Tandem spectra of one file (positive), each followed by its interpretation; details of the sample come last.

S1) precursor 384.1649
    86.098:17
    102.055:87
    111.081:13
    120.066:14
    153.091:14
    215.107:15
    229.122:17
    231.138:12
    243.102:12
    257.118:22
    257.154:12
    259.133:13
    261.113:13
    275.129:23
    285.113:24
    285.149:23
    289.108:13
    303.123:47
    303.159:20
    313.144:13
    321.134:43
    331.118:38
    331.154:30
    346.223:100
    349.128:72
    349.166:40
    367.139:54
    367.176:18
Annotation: Ion formula C18H26NO8+; adduct and structure open. Estimated probability 0.96. Elutes at 293 s.
Annotated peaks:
- 111.081: C7H11O+
- 153.091: C9H13O2+
- 215.107: C14H15O2+ loss of C4H11NO6
- 229.122: C15H17O2+ loss of C3H9NO6
- 231.138: C15H19O2+ loss of C3H7NO6
- 243.102: C15H15O3+ loss of C3H11NO5
- 257.118: C16H17O3+ loss of C2H9NO5
- 257.154: C17H21O2+ loss of CH5NO6
- 259.133: C16H19O3+ loss of C2H7NO5
- 261.113: C15H17O4+ loss of C3H9NO4
- 275.129: C16H19O4+ loss of C2H7NO4
- 285.113: C17H17O4+ loss of CH9NO4
- 289.108: C16H17O5+ loss of C2H9NO3
- 303.123: C17H19O5+ loss of CH7NO3
- 321.134: C17H21O6+ loss of CH5NO2

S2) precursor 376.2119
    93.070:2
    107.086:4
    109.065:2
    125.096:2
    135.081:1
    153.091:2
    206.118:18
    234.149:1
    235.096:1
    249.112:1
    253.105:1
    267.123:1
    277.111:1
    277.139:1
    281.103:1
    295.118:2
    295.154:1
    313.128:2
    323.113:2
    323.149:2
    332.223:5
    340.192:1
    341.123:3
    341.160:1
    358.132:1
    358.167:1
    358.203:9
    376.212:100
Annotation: Likely formula C21H29NO5 ([M+H]+, ion C21H30NO5+). Estimated probability 0.75. Elutes at 300 s.
Annotated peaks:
- 93.070: C7H9+
- 107.086: C8H11+
- 109.065: C7H9O+
- 125.096: C8H13O+
- 135.081: C9H11O+
- 153.091: C9H13O2+
- 206.118: C12H16NO2+ loss of C9H14O3
- 234.149: C14H20NO2+ loss of C7H10O3
- 295.154: C16H23O5+ loss of C5H7N
- 332.223: C20H30NO3+ loss of CO2
- 340.192: C21H26NO3+ loss of 2 H2O
- 358.203: C21H28NO4+ loss of H2O
- 376.212: precursor

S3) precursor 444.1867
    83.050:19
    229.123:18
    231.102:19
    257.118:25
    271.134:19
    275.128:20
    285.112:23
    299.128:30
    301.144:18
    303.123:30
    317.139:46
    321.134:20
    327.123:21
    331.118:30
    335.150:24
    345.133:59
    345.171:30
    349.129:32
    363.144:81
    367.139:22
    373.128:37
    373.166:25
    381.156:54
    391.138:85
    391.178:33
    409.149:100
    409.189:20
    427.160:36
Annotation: Likely formula C20H26O10 ([M+NH4]+, ion C20H30NO10+). Estimated probability 0.96. Elutes at 298 s.
Annotated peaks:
- 83.050: C5H7O+
- 229.123: C15H17O2+
- 231.102: C14H15O3+
- 271.134: C17H19O3+ loss of C3H11NO7
- 275.128: C16H19O4+ loss of C4H11NO6
- 285.112: C17H17O4+ loss of C3H13NO6
- 299.128: C18H19O4+ loss of C2H11NO6
- 301.144: C18H21O4+ loss of C2H9NO6
- 303.123: C17H19O5+ loss of C3H11NO5
- 317.139: C18H21O5+ loss of C2H9NO5
- 321.134: C17H21O6+ loss of C3H9NO4
- 327.123: C19H19O5+ loss of CH11NO5
- 335.150: C18H23O6+ loss of C2H7NO4
- 349.129: C18H21O7+ loss of C2H9NO3
- 363.144: C19H23O7+ loss of CH7NO3
- 381.156: C19H25O8+ loss of CH5NO2

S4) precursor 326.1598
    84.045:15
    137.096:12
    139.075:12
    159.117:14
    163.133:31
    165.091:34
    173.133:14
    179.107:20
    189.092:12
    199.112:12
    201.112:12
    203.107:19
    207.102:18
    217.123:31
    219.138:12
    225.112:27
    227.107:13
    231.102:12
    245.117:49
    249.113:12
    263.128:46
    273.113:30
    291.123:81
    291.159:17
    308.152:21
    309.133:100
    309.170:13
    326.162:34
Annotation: Likely formula C16H20O6 ([M+NH4]+, ion C16H24NO6+). Estimated probability 0.96. Elutes at 300 s.
Annotated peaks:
- 137.096: C9H13O+ loss of C7H11NO5
- 139.075: C8H11O2+ loss of C8H13NO4
- 159.117: C12H15+ loss of C4H9NO6
- 163.133: C8H19O3+ loss of C8H5NO3
- 165.091: C10H13O2+ loss of C6H11NO4
- 173.133: C13H17+ loss of C3H7NO6
- 179.107: C11H15O2+ loss of C5H9NO4
- 189.092: C12H13O2+ loss of C4H11NO4
- 199.112: C14H15O+ loss of C2H9NO5
- 201.112: C10H17O4+ loss of C6H7NO2
- 203.107: C13H15O2+ loss of C3H9NO4
- 207.102: C12H15O3+ loss of C4H9NO3
- 217.123: C14H17O2+ loss of C2H7NO4
- 219.138: C14H19O2+ loss of C2H5NO4
- 225.112: C12H17O4+ loss of C4H7NO2
- 227.107: C15H15O2+ loss of CH9NO4
- 231.102: C14H15O3+ loss of C2H9NO3
- 245.117: C15H17O3+ loss of CH7NO3
- 249.113: C14H17O4+ loss of C2H7NO2
- 263.128: C15H19O4+ loss of CH5NO2
- 273.113: C16H17O4+ loss of 2 H2O + NH3
- 291.123: C16H19O5+ loss of H2O + NH3
- 326.162: precursor

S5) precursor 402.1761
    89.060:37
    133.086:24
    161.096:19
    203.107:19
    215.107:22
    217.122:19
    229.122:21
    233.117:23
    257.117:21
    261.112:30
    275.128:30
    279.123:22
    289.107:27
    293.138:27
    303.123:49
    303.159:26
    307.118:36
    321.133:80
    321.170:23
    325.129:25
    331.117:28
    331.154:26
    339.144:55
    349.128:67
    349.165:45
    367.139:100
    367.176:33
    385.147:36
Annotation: Likely formula C18H24O9 ([M+NH4]+, ion C18H28NO9+). Elutes at 306 s.

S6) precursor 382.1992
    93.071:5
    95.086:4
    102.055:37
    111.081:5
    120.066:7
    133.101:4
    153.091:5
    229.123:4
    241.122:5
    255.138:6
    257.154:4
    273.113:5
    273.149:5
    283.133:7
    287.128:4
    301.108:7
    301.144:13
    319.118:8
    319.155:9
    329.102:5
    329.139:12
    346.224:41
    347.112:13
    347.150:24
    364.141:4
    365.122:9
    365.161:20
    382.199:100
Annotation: Likely calcium adduct ion: CaC15H33N3O4Na+. Estimated probability 0.56. Elutes at 291 s.

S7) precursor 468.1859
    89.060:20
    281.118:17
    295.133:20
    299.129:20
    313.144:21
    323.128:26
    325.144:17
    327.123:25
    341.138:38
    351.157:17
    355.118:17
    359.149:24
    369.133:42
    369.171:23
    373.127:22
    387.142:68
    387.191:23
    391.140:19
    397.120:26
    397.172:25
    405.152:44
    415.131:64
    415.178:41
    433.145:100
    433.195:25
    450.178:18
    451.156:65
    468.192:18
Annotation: Likely formula C22H26O10 ([M+NH4]+, ion C22H30NO10+). Elutes at 290 s.

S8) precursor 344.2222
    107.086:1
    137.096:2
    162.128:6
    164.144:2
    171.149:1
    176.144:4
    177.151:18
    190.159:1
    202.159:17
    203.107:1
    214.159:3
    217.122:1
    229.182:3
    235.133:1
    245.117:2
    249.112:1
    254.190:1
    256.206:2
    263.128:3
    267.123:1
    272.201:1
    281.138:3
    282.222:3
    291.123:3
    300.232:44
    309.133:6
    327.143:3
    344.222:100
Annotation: Ion formula C21H30NO3+; adduct and structure open. Elutes at 310 s.

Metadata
Source given for the study: environmental samples
MS platform: Q Exactive
Preparation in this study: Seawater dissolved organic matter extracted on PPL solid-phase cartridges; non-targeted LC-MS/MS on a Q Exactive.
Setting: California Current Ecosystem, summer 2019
Extract: PPL solid-phase extraction
Material: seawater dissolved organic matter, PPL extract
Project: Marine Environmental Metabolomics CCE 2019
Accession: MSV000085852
